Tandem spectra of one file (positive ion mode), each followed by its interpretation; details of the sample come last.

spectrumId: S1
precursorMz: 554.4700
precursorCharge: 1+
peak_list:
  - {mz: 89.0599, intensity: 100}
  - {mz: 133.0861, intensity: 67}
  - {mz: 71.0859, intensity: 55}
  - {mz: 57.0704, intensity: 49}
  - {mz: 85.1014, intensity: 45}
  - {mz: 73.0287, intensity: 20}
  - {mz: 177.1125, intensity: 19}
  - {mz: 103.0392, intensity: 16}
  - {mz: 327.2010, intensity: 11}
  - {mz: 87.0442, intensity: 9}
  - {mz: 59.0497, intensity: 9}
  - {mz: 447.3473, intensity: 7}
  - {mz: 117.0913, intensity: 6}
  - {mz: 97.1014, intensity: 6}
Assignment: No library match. No confident formula. Fragments with one fitting formula: 133.0861 C6H13O3+, 117.0913 C6H13O2+, 103.0392 C4H7O3+, 97.1014 C7H13+, 89.0599 C4H9O2+, 87.0442 C4H7O2+, 85.1014 C6H13+, 73.0287 C3H5O2+, 71.0859 C5H11+, 59.0497 C3H7O+, 57.0704 C4H9+. RT = 292 s

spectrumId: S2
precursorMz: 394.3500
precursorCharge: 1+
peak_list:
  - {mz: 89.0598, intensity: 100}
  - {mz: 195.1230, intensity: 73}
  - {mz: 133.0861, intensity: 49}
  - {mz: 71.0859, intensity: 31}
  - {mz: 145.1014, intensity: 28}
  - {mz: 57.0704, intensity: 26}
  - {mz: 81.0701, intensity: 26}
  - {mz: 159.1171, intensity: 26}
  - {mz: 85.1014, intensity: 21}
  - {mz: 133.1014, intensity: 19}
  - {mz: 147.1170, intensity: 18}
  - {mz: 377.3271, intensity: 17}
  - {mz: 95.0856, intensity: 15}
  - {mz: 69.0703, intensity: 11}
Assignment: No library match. No confident formula. Fragments with one fitting formula: 159.1171 C12H15+, 147.1170 C11H15+, 145.1014 C11H13+, 133.1014 C10H13+, 133.0861 C6H13O3+, 95.0856 C7H11+, 89.0598 C4H9O2+, 85.1014 C6H13+, 81.0701 C6H9+, 71.0859 C5H11+, 69.0703 C5H9+, 57.0704 C4H9+. RT = 292 s

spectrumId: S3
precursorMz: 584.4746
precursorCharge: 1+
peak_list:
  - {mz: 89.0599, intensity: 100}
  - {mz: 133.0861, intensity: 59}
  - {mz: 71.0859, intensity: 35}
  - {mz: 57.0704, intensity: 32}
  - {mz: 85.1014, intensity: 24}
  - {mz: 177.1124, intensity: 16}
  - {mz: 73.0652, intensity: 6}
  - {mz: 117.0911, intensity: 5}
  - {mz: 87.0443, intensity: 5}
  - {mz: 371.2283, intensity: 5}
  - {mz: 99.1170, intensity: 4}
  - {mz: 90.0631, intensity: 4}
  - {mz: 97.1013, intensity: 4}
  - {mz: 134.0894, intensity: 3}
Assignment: Tentatively CCCCCCCCCCCCCCOCCOCCOCCOCCOCCOCCOCCOCCO or a related isomer (C30H62O9, [M+NH4]+). Class: Organooxygen compounds. RT = 292 s.
Annotated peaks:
  57.0704 C4H9+
  71.0859 C5H11+
  73.0652 C4H9O+
  85.1014 C6H13+
  87.0443 C4H7O2+
  89.0599 C4H9O2+
  117.0911 C6H13O2+
  133.0861 C6H13O3+
  177.1124 C8H17O4+
  371.2283 C16H35O9+
Candidates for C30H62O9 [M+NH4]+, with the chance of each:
  0.51 CCCCCCCCCCCCCCOCCOCCOCCOCCOCCOCCOCCOCCO
  0.49 something else

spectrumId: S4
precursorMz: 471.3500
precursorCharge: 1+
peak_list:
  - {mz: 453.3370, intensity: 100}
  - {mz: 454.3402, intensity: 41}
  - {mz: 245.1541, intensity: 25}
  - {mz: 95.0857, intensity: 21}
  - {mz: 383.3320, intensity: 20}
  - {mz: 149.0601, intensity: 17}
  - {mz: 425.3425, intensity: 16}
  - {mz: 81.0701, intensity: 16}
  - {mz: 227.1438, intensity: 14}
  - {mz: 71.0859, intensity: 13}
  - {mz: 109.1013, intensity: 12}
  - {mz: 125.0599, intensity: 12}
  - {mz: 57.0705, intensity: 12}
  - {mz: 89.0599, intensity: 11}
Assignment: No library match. No confident formula. Fragments with one fitting formula: 125.0599 C7H9O2+, 109.1013 C8H13+, 95.0857 C7H11+, 89.0599 C4H9O2+, 81.0701 C6H9+, 71.0859 C5H11+, 57.0705 C4H9+. RT = 293 s

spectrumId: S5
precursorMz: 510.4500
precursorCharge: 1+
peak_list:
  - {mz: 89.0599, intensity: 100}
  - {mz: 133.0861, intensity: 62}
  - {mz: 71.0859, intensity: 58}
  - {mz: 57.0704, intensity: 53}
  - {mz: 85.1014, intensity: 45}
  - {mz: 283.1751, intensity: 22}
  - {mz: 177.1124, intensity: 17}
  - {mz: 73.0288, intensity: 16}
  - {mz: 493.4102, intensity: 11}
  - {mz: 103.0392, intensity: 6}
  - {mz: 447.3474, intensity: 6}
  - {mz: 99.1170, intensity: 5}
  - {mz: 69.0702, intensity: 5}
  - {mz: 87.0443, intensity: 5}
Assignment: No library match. No confident formula. Fragments with one fitting formula: 133.0861 C6H13O3+, 103.0392 C4H7O3+, 99.1170 C7H15+, 89.0599 C4H9O2+, 87.0443 C4H7O2+, 85.1014 C6H13+, 73.0288 C3H5O2+, 71.0859 C5H11+, 69.0702 C5H9+, 57.0704 C4H9+. RT = 293 s

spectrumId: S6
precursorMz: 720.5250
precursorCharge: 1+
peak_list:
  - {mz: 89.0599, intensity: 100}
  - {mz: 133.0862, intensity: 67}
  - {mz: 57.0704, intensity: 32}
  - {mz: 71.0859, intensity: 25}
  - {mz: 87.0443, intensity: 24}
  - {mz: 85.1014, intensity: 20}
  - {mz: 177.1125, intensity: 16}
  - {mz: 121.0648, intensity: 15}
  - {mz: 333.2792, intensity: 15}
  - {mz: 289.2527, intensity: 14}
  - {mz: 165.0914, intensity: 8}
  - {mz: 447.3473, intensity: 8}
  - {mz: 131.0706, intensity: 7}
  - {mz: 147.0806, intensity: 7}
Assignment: Ion formula probably C38H74NO11+. Another ion of the same compound would help confirm this. RT = 294 s.
Annotated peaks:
  57.0704 C4H9+
  71.0859 C5H11+
  85.1014 C6H13+
  87.0443 C4H7O2+
  121.0648 C8H9O+
  131.0706 C6H11O3+
  147.0806 C10H11O+
  165.0914 C10H13O2+
  289.2527 C20H33O+
  333.2792 C22H37O2+

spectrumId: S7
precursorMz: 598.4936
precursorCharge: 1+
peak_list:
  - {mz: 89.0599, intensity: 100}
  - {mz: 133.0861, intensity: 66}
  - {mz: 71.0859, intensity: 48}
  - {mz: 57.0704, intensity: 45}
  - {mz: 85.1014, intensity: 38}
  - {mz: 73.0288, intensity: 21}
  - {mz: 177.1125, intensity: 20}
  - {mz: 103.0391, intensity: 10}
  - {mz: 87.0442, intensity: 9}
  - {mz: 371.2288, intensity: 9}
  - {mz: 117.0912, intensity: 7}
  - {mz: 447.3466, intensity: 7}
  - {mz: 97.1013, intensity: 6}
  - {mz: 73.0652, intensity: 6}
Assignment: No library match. No confident formula. Fragments with one fitting formula: 133.0861 C6H13O3+, 117.0912 C6H13O2+, 103.0391 C4H7O3+, 97.1013 C7H13+, 89.0599 C4H9O2+, 87.0442 C4H7O2+, 85.1014 C6H13+, 73.0652 C4H9O+, 73.0288 C3H5O2+, 71.0859 C5H11+, 57.0704 C4H9+. RT = 294 s

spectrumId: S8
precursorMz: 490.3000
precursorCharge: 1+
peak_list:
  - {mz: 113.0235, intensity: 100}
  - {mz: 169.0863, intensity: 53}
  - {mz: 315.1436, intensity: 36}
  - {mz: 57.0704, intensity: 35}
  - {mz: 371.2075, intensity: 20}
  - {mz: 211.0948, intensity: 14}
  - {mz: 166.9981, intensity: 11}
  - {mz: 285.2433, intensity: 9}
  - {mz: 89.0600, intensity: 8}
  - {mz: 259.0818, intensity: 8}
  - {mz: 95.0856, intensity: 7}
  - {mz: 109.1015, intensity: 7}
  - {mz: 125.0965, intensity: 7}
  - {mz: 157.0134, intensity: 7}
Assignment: Likely formula C24H40O9 ([M+NH4]+, ion C24H44NO9+). This scan alone may not settle the call. RT = 294 s.
Annotated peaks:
  57.0704 C4H9+
  89.0600 C4H9O2+
  95.0856 C7H11+
  109.1015 C8H13+
  113.0235 C5H5O3+
  125.0965 C8H13O+
  157.0134 C6H5O5+
  169.0863 C9H13O3+
  259.0818 C11H15O7+
  285.2433 C17H33O3+
  315.1436 C15H23O7+
  371.2075 C19H31O7+

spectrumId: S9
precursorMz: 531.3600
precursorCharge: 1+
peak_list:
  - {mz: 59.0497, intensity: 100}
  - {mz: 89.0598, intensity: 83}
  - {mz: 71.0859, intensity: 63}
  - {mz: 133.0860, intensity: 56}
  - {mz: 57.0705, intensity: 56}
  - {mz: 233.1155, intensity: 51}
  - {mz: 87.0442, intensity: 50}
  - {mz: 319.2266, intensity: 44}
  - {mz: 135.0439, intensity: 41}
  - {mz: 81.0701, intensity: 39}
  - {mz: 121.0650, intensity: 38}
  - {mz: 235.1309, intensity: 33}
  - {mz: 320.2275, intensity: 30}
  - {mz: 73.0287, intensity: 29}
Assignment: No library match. No confident formula. Fragments with one fitting formula: 133.0860 C6H13O3+, 121.0650 C8H9O+, 89.0598 C4H9O2+, 87.0442 C4H7O2+, 81.0701 C6H9+, 73.0287 C3H5O2+, 71.0859 C5H11+, 59.0497 C3H7O+, 57.0705 C4H9+. RT = 295 s

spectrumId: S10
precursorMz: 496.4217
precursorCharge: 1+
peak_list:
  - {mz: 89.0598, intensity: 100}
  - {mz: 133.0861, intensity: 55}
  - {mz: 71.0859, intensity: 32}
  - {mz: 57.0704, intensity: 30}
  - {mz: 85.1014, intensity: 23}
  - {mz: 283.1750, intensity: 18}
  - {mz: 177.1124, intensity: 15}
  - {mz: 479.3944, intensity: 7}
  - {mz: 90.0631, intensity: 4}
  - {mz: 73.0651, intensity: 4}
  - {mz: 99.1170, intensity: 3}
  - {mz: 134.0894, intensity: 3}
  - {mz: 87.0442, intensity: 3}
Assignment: Tentatively 3,6,9,12,15,18-Hexaoxadotriacontan-1-ol, CCCCCCCCCCCCCCOCCOCCOCCOCCOCCOCCO or a related isomer (C26H54O7, [M+NH4]+). Class: Organooxygen compounds. RT = 295 s.
Annotated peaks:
  57.0704 C4H9+
  71.0859 C5H11+
  85.1014 C6H13+
  283.1750 C12H27O7+
  479.3944 C26H55O7+ (loss of NH3)
Candidates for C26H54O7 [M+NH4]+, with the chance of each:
  0.58 3,6,9,12,15,18-Hexaoxadotriacontan-1-ol, CCCCCCCCCCCCCCOCCOCCOCCOCCOCCOCCO
  0.42 something else

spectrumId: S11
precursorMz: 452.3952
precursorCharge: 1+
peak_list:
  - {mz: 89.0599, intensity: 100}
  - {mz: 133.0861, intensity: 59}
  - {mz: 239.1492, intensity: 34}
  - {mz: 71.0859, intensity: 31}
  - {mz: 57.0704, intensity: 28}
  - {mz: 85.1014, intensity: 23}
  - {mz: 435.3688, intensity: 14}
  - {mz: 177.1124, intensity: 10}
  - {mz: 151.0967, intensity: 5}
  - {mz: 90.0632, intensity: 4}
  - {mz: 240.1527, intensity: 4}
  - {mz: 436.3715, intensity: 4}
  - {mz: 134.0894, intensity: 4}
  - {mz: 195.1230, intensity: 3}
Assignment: Tentatively CCCCCCCCCCCCCCOCCOCCOCCOCCOCCO or a related isomer (C24H50O6, [M+NH4]+). RT = 295 s.
Annotated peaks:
  57.0704 C4H9+
  71.0859 C5H11+
  85.1014 C6H13+
  151.0967 C6H15O4+
  239.1492 C10H23O6+
  435.3688 C24H51O6+ (loss of NH3)
Candidates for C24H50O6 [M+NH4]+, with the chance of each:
  0.55 CCCCCCCCCCCCCCOCCOCCOCCOCCOCCO
  0.45 something else

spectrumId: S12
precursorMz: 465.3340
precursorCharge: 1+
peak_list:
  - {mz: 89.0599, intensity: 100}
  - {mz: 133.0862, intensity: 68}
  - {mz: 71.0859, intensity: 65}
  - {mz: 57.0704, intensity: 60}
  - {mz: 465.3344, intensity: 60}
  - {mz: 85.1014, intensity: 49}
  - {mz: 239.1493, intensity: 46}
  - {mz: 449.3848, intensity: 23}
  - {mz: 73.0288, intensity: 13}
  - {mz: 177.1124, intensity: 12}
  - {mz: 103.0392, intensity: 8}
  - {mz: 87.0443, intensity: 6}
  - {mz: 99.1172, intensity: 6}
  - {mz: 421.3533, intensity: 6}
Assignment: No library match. Ranked ion formulas (unconfirmed): C24H50O6P+ 0.34. Fragments with one fitting formula: 133.0862 C6H13O3+, 103.0392 C4H7O3+, 99.1172 C7H15+, 89.0599 C4H9O2+, 87.0443 C4H7O2+, 85.1014 C6H13+, 73.0288 C3H5O2+, 71.0859 C5H11+, 57.0704 C4H9+. RT = 296 s

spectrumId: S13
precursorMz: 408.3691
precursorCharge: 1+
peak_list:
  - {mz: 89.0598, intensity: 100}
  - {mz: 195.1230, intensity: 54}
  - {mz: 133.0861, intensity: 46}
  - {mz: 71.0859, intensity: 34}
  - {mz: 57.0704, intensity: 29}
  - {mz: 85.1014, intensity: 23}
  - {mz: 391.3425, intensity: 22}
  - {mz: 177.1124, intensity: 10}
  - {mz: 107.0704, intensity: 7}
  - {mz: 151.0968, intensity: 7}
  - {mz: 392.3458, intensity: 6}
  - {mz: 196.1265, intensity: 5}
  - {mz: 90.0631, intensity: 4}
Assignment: Tentatively 2-[2-[2-(2-tetradecoxyethoxy)ethoxy]ethoxy]ethanol, CCCCCCCCCCCCCCOCCOCCOCCOCCO or a related isomer (C22H46O5, [M+NH4]+). Class: Organooxygen compounds. RT = 296 s.
Annotated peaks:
  57.0704 C4H9+
  71.0859 C5H11+
  85.1014 C6H13+
  107.0704 C4H11O3+
  151.0968 C6H15O4+
  195.1230 C8H19O5+
  391.3425 C22H47O5+ (loss of NH3)
Candidates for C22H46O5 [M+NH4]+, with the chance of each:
  0.69 2-[2-[2-(2-tetradecoxyethoxy)ethoxy]ethoxy]ethanol, CCCCCCCCCCCCCCOCCOCCOCCOCCO
  0.31 something else

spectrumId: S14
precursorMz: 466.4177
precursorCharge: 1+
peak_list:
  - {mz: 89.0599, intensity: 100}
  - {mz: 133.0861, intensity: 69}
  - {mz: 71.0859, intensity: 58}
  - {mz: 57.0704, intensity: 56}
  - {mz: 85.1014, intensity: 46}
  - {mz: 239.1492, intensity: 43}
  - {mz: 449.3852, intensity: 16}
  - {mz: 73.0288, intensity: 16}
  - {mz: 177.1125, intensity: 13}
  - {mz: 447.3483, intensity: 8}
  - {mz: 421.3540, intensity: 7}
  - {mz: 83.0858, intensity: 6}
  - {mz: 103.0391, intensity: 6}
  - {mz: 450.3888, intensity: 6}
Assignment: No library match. No confident formula. Fragments with one fitting formula: 133.0861 C6H13O3+, 103.0391 C4H7O3+, 89.0599 C4H9O2+, 85.1014 C6H13+, 83.0858 C6H11+, 73.0288 C3H5O2+, 71.0859 C5H11+, 57.0704 C4H9+. RT = 296 s

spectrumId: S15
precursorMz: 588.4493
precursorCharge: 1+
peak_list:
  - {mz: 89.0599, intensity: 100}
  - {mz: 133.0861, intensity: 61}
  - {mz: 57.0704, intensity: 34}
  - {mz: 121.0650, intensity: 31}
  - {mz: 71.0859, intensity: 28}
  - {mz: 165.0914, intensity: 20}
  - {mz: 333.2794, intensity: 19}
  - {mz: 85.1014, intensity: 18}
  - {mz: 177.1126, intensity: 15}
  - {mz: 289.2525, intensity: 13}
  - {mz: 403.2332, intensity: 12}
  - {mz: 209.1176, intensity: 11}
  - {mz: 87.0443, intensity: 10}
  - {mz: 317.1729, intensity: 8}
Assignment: Tentatively CCCCCCCCCCCCc1ccc(OCCOCCOCCOCCOCCOCCOCCO)cc1 or a related isomer (C32H58O8, [M+NH4]+). RT = 296 s.
Annotated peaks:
  57.0704 C4H9+
  71.0859 C5H11+
  85.1014 C6H13+
  87.0443 C4H7O2+
  121.0650 C8H9O+
  165.0914 C10H13O2+
  209.1176 C12H17O3+
  289.2525 C20H33O+
  403.2332 C20H35O8+
Candidates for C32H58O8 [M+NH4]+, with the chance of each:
  0.09 CCCCCCCCCCCCc1ccc(OCCOCCOCCOCCOCCOCCOCCO)cc1
  0.03 CCCCCCCCCCC(C)c1ccc(OCCOCCOCCOCCOCCOCCOCCO)cc1 (in silico)
  0.88 something else

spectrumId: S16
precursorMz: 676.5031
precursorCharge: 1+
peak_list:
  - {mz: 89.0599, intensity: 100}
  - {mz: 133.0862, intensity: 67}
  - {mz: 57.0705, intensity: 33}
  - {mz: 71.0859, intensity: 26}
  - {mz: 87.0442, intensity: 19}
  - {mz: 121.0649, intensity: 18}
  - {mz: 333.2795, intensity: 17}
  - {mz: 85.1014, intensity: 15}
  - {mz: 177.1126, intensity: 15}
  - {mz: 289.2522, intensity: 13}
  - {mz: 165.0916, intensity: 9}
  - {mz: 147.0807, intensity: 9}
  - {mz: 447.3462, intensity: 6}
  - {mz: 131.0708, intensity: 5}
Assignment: Tentatively CCCCCCCCCCCCc1ccc(OCCOCCOCCOCCOCCOCCOCCOCCOCCO)cc1 or a related isomer (C36H66O10, [M+NH4]+). Class: Phenol ethers. RT = 296 s.
Annotated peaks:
  57.0705 C4H9+
  71.0859 C5H11+
  85.1014 C6H13+
  87.0442 C4H7O2+
  121.0649 C8H9O+
  131.0708 C6H11O3+
  147.0807 C10H11O+
  165.0916 C10H13O2+
  289.2522 C20H33O+
  333.2795 C22H37O2+
Candidates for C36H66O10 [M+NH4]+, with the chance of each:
  0.31 CCCCCCCCCCCCc1ccc(OCCOCCOCCOCCOCCOCCOCCOCCOCCO)cc1
  0.69 something else

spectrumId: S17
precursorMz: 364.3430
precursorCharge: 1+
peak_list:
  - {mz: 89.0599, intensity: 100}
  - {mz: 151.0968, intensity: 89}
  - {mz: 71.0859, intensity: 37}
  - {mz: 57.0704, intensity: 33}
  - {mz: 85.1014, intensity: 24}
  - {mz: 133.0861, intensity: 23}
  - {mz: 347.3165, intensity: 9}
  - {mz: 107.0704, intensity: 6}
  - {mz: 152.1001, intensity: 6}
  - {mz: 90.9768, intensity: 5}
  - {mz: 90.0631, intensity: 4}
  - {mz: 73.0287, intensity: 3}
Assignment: Likely 2-[2-(2-tetradecoxyethoxy)ethoxy]ethanol, CCCCCCCCCCCCCCOCCOCCOCCO or a close isomer (C20H42O4, [M+NH4]+). Class: Organooxygen compounds. RT = 297 s.
Annotated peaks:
  57.0704 C4H9+
  71.0859 C5H11+
  85.1014 C6H13+
  107.0704 C4H11O3+
  151.0968 C6H15O4+
  347.3165 C20H43O4+ (loss of NH3)
Candidates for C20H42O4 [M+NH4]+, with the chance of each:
  0.70 2-[2-(2-tetradecoxyethoxy)ethoxy]ethanol, CCCCCCCCCCCCCCOCCOCCOCCO
  0.30 something else

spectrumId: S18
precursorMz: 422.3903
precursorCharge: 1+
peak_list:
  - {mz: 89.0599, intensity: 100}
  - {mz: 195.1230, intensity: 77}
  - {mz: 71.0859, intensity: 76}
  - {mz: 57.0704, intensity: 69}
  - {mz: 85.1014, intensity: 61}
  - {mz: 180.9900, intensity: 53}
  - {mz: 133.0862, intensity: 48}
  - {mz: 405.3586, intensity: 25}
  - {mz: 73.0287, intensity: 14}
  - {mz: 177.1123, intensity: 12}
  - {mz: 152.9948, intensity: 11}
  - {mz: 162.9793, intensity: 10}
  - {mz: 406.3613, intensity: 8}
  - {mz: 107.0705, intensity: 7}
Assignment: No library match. No confident formula. Fragments with one fitting formula: 133.0862 C6H13O3+, 107.0705 C4H11O3+, 89.0599 C4H9O2+, 85.1014 C6H13+, 73.0287 C3H5O2+, 71.0859 C5H11+, 57.0704 C4H9+. RT = 297 s

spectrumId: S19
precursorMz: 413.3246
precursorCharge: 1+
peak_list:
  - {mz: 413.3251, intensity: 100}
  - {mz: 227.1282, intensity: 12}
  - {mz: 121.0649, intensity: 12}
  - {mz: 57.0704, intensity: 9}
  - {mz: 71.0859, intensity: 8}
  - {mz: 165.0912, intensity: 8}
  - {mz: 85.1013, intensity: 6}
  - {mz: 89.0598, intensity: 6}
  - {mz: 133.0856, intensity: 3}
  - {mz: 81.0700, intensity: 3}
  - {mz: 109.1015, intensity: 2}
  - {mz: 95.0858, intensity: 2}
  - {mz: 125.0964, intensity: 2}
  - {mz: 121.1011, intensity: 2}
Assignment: Ion formula probably C24H45O5+. This scan alone may not settle the call. RT = 297 s.
Annotated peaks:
  57.0704 C4H9+
  71.0859 C5H11+
  81.0700 C6H9+
  85.1013 C6H13+
  95.0858 C7H11+
  109.1015 C8H13+
  121.0649 C8H9O+
  121.1011 C9H13+
  125.0964 C8H13O+
  165.0912 C10H13O2+
  227.1282 C12H19O4+
  413.3251 C24H45O5+ (precursor)

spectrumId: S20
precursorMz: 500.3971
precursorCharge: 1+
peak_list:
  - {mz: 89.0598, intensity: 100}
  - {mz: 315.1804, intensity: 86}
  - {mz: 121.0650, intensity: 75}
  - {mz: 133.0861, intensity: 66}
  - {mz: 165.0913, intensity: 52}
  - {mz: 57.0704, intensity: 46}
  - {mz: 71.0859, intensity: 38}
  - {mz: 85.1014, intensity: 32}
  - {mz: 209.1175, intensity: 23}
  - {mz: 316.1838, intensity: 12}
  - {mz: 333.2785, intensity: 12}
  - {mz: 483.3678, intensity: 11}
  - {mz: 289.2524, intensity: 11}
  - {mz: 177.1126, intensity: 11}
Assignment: Tentatively CCCCCCCCCCCCc1ccc(OCCOCCOCCOCCOCCO)cc1 or a related isomer (C28H50O6, [M+NH4]+). Class: Benzene and substituted derivatives. RT = 298 s.
Annotated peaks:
  57.0704 C4H9+
  71.0859 C5H11+
  85.1014 C6H13+
  121.0650 C8H9O+
  165.0913 C10H13O2+
  209.1175 C12H17O3+
  315.1804 C16H27O6+
  483.3678 C28H51O6+ (loss of NH3)
Candidates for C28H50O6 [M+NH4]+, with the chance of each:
  0.17 CCCCCCCCCCCCc1ccc(OCCOCCOCCOCCOCCO)cc1
  0.05 CCCCCCCCCC(C)(C)c1ccc(OCCOCCOCCOCCOCCO)cc1 (in silico)
  0.78 something else

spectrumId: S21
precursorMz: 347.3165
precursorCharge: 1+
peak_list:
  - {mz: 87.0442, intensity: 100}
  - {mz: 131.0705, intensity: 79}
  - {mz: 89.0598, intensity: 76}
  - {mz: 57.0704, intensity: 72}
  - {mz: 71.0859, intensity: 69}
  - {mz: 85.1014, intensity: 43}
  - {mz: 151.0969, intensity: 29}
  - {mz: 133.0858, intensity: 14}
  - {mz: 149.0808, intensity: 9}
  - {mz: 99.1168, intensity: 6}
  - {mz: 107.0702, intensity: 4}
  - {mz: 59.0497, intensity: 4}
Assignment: Tentatively 2-[2-(2-tetradecoxyethoxy)ethoxy]ethanol, CCCCCCCCCCCCCCOCCOCCOCCO or a related isomer (C20H42O4, [M+H]+). RT = 298 s.
Annotated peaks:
  57.0704 C4H9+
  59.0497 C3H7O+
  71.0859 C5H11+
  85.1014 C6H13+
  87.0442 C4H7O2+
  99.1168 C7H15+
  107.0702 C4H11O3+
  131.0705 C6H11O3+
  149.0808 C6H13O4+
  151.0969 C6H15O4+
Candidates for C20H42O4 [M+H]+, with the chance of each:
  0.65 2-[2-(2-tetradecoxyethoxy)ethoxy]ethanol, CCCCCCCCCCCCCCOCCOCCOCCO
  0.35 something else

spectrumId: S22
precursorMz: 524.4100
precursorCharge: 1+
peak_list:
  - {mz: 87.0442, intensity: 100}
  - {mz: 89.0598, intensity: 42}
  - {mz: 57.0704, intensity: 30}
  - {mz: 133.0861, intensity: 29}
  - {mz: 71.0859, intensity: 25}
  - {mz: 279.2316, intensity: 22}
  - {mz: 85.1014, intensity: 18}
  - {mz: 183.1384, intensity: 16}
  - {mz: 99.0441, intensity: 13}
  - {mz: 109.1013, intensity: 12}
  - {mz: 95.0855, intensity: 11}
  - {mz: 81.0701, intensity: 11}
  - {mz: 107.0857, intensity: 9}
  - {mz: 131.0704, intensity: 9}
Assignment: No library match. No confident formula. Fragments with one fitting formula: 133.0861 C6H13O3+, 131.0704 C6H11O3+, 109.1013 C8H13+, 107.0857 C8H11+, 99.0441 C5H7O2+, 95.0855 C7H11+, 89.0598 C4H9O2+, 87.0442 C4H7O2+, 85.1014 C6H13+, 81.0701 C6H9+, 71.0859 C5H11+, 57.0704 C4H9+. RT = 298 s

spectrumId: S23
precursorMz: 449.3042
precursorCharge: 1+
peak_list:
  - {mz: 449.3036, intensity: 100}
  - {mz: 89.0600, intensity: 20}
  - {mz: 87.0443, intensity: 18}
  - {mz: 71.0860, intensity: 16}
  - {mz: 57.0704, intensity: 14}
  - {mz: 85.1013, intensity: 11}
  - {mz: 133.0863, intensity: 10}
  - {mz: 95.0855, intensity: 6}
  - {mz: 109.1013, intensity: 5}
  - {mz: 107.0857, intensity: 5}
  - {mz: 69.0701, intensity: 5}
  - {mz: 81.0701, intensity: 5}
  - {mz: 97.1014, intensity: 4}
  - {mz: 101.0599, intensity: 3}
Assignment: Likely formula C28H42O3 ([M+Na]+, ion C28H42NaO3+). Another ion of the same compound would help confirm this. RT = 298 s.
Annotated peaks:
  57.0704 C4H9+
  69.0701 C5H9+
  71.0860 C5H11+
  81.0701 C6H9+
  85.1013 C6H13+
  87.0443 C4H7O2+
  95.0855 C7H11+
  97.1014 C7H13+
  101.0599 C5H9O2+
  107.0857 C8H11+
  109.1013 C8H13+
  449.3036 C28H42NaO3+ (precursor)

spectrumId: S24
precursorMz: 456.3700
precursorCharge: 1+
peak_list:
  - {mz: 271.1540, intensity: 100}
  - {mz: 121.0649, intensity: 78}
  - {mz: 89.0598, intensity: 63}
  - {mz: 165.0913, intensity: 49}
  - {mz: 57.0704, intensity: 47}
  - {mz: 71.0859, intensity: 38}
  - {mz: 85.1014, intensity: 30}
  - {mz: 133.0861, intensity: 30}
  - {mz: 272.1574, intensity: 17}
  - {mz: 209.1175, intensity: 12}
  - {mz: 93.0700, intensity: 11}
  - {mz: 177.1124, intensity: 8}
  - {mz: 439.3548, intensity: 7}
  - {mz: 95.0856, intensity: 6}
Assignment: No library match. No confident formula. Fragments with one fitting formula: 133.0861 C6H13O3+, 121.0649 C8H9O+, 95.0856 C7H11+, 93.0700 C7H9+, 89.0598 C4H9O2+, 85.1014 C6H13+, 71.0859 C5H11+, 57.0704 C4H9+. RT = 299 s

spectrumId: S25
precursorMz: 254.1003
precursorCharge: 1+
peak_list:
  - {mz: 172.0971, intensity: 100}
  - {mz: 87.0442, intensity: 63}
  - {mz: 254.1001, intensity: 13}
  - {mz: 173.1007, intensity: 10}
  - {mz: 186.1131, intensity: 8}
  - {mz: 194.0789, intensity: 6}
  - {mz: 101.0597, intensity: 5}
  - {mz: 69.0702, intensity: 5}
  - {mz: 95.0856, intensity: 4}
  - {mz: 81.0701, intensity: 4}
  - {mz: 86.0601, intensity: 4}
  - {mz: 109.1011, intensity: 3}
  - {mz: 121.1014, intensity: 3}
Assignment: Tentatively 2-[acetyl(2-acetyloxyethyl)amino]ethyl acetate, CC(=O)OCCN(CCOC(C)=O)C(C)=O (C10H17NO5, [M+Na]+). RT = 299 s.
Annotated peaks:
  69.0702 C5H9+
  81.0701 C6H9+
  87.0442 C4H7O2+
  95.0856 C7H11+
  101.0597 C5H9O2+
  172.0971 C8H14NO3+ (loss of C2H3NaO2)
  186.1131 C9H16NO3+ (loss of CHNaO2)
  194.0789 C8H13NNaO3+ (loss of C2H4O2)
  254.1001 C10H17NNaO5+ (precursor)
Candidates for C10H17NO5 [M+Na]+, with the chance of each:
  0.64 2-[acetyl(2-acetyloxyethyl)amino]ethyl acetate, CC(=O)OCCN(CCOC(C)=O)C(C)=O
  0.36 something else

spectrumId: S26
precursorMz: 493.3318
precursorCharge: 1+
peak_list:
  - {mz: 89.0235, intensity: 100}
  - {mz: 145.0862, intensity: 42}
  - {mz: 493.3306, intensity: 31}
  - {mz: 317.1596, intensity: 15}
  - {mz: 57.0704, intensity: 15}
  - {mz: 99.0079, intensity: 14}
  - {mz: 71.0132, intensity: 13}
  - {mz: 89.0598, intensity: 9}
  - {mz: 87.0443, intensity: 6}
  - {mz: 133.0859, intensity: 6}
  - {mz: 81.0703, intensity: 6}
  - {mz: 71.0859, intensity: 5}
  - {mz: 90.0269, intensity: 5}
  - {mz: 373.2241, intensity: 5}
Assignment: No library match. Ranked ion formulas (unconfirmed): C32H45O4+ 0.56. Under C32H45O4+: assigned ions: 145.0862 C7H13O3+, 99.0079 C4H3O3+, 89.0235 C3H5O3+, 87.0443 C4H7O2+, 81.0703 C6H9+, 71.0859 C5H11+, 71.0132 C3H3O2+, 57.0704 C4H9+. RT = 300 s

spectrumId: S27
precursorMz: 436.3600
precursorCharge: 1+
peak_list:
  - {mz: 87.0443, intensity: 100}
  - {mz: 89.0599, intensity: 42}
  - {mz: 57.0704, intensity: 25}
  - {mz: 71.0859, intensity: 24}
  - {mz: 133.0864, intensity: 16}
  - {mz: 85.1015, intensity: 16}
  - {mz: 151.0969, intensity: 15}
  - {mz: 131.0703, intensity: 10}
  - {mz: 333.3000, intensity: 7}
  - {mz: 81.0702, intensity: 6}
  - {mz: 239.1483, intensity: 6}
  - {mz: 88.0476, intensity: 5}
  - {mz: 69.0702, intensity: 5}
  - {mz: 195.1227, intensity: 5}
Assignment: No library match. No confident formula. Fragments with one fitting formula: 133.0864 C6H13O3+, 131.0703 C6H11O3+, 89.0599 C4H9O2+, 87.0443 C4H7O2+, 85.1015 C6H13+, 81.0702 C6H9+, 71.0859 C5H11+, 57.0704 C4H9+. RT = 300 s

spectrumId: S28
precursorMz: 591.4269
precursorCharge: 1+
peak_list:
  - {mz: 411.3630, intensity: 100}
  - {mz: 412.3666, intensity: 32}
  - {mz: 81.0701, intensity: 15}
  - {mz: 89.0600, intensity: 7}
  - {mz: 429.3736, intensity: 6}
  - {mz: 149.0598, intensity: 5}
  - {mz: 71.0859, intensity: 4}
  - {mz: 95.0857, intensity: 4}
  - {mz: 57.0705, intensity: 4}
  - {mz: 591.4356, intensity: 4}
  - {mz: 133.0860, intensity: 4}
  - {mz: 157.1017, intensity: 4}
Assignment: Likely formula C35H58O7 ([M+H]+, ion C35H59O7+). RT = 300 s.
Annotated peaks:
  57.0705 C4H9+
  71.0859 C5H11+
  81.0701 C6H9+
  95.0857 C7H11+
  149.0598 C9H9O2+
  411.3630 C29H47O+
  429.3736 C29H49O2+
Candidates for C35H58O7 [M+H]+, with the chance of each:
  0.49 CCC(CCC(C)C1CCC2C3C(=O)C=C4CC(OC5OC(CO)C(O)C(O)C5O)CCC4(C)C3CCC12C)C(C)C
  0.51 something else

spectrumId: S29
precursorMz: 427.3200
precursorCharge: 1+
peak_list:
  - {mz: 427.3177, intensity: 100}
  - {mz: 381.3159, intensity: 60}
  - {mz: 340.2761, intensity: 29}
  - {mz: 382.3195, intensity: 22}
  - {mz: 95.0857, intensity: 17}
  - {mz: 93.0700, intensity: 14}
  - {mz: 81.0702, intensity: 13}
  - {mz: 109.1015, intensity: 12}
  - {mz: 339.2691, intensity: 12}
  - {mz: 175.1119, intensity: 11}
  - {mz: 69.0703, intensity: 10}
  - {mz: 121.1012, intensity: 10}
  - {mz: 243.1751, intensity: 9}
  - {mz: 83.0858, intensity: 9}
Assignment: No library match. No confident formula. Losses from the precursor: CH2O2 to 381.3159. Fragments with one fitting formula: 121.1012 C9H13+, 109.1015 C8H13+, 95.0857 C7H11+, 93.0700 C7H9+, 83.0858 C6H11+, 81.0702 C6H9+, 69.0703 C5H9+. RT = 300 s

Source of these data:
Sample origin: Homo sapiens
Instrument: Q Exactive
Study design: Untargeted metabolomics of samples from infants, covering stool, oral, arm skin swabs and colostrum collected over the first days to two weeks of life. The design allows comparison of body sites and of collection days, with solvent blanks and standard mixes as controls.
Time: day 8
Method: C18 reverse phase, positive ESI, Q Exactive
Extract: ethanol-water (9:1)
Material: colostrum
Repository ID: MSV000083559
